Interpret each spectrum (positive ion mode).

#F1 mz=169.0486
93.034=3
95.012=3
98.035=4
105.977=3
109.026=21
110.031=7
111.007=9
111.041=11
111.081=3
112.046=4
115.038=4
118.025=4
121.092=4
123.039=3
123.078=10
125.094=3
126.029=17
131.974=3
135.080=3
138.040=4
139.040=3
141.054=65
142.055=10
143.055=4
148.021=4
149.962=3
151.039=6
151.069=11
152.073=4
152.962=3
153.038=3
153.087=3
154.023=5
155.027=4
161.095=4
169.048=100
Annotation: Mass differences fit CO to 141.054, C2H4O2 to 109.026. Tentative composition C8H9O4+. Confidence 0.84. Eluted at 2.0 min.

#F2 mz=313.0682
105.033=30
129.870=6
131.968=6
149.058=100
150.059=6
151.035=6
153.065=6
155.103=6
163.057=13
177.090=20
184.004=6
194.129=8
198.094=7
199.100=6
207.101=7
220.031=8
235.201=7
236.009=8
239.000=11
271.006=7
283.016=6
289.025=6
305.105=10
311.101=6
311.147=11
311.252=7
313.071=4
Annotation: [M+Na]+ of C15H14O6; a weak lead is epicatechin, Oc1cc(O)c2c(c1)OC(c1ccc(O)c(O)c1)C(O)C2 or something close to it. Another ion of the same compound would help confirm this. Confidence 0.51. Eluted at 2.0 min.

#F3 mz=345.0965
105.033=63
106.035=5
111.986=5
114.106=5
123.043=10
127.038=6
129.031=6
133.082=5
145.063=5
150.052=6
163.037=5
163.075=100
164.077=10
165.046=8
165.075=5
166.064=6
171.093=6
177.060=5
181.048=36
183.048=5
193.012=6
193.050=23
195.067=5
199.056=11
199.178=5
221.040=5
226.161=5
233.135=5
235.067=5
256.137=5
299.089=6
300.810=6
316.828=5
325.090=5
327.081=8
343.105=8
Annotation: Tentative composition C18H17O7+. Confidence 0.60. Eluted at 2.0 min.

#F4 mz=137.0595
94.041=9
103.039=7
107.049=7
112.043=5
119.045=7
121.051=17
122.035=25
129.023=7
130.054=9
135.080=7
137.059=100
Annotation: Mass differences fit CH2O to 107.049. Ion formula C8H9O2+; adduct and structure open. Eluted at 2.1 min.

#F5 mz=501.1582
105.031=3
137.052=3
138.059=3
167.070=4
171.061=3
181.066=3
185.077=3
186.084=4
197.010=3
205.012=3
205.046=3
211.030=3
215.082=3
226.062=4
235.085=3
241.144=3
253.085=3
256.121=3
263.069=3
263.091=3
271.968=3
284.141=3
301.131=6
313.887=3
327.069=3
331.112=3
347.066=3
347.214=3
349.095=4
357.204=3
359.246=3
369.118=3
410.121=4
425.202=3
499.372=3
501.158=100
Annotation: Mass differences fit C5H8O4 to 369.118. Likely formula C20H30O13 ([M+Na]+, ion C20H30NaO13+). Another ion of the same compound would help confirm this. Confidence 0.85. Eluted at 2.2 min.

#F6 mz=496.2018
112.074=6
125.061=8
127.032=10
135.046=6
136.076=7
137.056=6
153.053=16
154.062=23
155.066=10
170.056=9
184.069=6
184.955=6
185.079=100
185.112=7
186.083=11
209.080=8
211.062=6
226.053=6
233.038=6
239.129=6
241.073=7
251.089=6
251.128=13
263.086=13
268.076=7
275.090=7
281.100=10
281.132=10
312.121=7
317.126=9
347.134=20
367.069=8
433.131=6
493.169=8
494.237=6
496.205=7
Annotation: Likely formula C20H30O13 ([M+NH4]+, ion C20H34NO13+). Confidence 0.88. Eluted at 2.2 min.

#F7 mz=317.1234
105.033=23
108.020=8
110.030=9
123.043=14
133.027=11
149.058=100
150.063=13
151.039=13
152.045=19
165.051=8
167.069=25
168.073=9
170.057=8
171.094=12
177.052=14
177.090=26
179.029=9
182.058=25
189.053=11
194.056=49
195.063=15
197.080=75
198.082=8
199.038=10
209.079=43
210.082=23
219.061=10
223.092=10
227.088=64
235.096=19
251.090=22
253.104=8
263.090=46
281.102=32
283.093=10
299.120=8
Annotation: Mass differences fit 2 H2O to 281.102, 3 H2O to 263.090. Likely formula C14H20O8 ([M+H]+, ion C14H21O8+). Confidence 0.85. Eluted at 2.2 min.

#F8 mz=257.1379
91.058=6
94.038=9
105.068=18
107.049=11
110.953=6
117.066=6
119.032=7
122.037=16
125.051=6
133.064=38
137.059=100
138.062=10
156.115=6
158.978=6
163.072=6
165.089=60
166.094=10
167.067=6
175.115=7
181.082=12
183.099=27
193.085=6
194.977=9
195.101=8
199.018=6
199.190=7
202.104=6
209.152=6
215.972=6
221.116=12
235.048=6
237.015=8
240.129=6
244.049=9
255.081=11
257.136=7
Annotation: Mass differences fit 2 H2O to 221.116. Tentative composition C13H21O5+. Confidence 0.60. Eluted at 2.3 min.

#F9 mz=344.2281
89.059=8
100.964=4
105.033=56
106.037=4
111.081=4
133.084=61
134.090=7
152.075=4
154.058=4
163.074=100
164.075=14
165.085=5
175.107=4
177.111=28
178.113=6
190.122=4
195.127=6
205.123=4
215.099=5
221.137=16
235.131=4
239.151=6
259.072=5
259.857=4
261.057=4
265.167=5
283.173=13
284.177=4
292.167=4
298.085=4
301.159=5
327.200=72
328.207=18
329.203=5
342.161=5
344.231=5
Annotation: Mass differences fit NH3 to 327.200. Likely heptaethylene glycol, OCCOCCOCCOCCOCCOCCOCCO (C14H30O8, [M+NH4]+). Likely class: Organooxygen compounds. Confidence 0.89. Eluted at 2.3 min.
Candidates for C14H30O8 [M+NH4]+, with the chance of each: 0.89 heptaethylene glycol, OCCOCCOCCOCCOCCOCCOCCO | 0.11 other

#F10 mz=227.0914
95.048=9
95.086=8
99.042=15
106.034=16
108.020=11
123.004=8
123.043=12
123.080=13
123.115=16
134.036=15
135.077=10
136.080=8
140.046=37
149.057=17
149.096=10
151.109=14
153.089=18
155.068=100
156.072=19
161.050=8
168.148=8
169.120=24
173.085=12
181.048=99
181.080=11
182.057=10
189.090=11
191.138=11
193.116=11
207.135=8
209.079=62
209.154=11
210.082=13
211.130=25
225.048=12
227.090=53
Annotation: Mass differences fit H2O to 209.079, C2H6O to 181.048, C2H2O3 to 153.089. Tentative composition C11H15O5+. Confidence 0.84. Eluted at 2.4 min.
Candidates for C11H14O5 [M+H]+, with the chance of each: 0.38 COc1cc(C(=O)CCO)cc(OC)c1O | 0.62 other

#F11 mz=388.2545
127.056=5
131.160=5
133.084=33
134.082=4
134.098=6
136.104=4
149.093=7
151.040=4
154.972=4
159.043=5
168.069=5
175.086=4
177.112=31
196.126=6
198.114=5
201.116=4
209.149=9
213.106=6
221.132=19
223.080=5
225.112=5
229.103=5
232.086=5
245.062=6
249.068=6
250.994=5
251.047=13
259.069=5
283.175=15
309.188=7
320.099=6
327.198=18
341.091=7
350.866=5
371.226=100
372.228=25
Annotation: Mass differences fit NH3 to 371.226. Likely Octaethylene glycol, OCCOCCOCCOCCOCCOCCOCCOCCO (C16H34O9, [M+NH4]+). Likely class: Organooxygen compounds. This scan alone may not settle the call. Confidence 0.80. Eluted at 2.4 min.
Candidates for C16H34O9 [M+NH4]+, with the chance of each: 0.80 Octaethylene glycol, OCCOCCOCCOCCOCCOCCOCCOCCO | 0.20 other

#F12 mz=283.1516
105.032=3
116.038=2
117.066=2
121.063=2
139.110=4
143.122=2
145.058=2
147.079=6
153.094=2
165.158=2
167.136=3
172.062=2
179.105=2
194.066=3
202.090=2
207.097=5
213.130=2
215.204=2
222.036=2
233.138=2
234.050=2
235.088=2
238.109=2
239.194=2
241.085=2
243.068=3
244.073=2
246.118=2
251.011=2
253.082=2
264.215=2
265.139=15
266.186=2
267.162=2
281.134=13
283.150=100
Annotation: Mass differences fit H2O to 265.139. Tentative composition C15H23O5+. This scan alone may not settle the call. Eluted at 2.4 min.

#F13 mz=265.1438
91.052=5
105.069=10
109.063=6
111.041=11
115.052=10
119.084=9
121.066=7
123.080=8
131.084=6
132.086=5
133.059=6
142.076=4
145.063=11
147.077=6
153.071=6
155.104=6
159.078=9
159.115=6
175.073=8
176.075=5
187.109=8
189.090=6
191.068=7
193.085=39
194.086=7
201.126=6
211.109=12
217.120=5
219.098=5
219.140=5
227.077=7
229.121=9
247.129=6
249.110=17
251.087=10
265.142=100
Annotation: Mass differences fit 2 H2O to 229.121, 3 H2O to 211.109, CH2O2 + H2O to 201.126, C6H10O4 to 119.084. Tentative composition C15H21O4+. Confidence 0.84. Eluted at 2.5 min.

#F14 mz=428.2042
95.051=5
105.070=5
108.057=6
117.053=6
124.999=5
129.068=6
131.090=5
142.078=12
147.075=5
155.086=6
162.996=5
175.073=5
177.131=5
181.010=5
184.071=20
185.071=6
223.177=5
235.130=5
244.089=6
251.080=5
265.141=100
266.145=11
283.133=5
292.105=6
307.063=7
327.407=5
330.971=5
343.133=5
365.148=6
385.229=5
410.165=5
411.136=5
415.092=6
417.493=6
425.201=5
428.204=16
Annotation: Tentatively the lipid LPC 9:1;O2 (C17H34NO9P, [M+H]+). This scan alone may not settle the call. Confidence 0.67. Eluted at 2.5 min.

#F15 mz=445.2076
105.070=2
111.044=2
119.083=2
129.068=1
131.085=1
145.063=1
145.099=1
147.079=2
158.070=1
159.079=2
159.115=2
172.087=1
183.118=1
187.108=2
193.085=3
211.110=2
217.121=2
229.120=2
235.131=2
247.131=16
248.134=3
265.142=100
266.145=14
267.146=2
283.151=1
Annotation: Mass differences fit C6H12O6 to 265.142. [M+H]+ of C21H32O10; probably dihydrophaseic acid 4-O-glucoside, CC(C=CC1(O)C2(C)COC1(C)CC(OC1OC(CO)C(O)C(O)C1O)C2)=CC(=O)O or a near isomer. Likely class: Prenol lipids. Confidence 0.71. Eluted at 2.5 min.
Candidates for C21H32O10 [M+H]+, with the chance of each: 0.71 dihydrophaseic acid 4-O-glucoside, CC(C=CC1(O)C2(C)COC1(C)CC(OC1OC(CO)C(O)C(O)C1O)C2)=CC(=O)O | 0.09 CC1C2(OC3OC(CO)C(O)C(O)C3O)CC34CC(=O)OC3(CC(O)C4C)C1(C)CO2 | 0.20 other

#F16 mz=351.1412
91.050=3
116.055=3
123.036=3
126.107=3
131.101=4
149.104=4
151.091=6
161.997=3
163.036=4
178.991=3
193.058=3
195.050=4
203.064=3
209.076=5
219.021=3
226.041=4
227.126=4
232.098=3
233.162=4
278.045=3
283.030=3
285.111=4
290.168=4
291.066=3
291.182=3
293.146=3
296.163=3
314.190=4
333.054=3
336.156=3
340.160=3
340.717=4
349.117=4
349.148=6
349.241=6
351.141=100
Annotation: Tentative composition C16H24NaO7+. Another ion of the same compound would help confirm this. Eluted at 2.5 min.

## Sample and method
Organism: Homo sapiens
MS platform: maXis
Material: skin swab
Dataset: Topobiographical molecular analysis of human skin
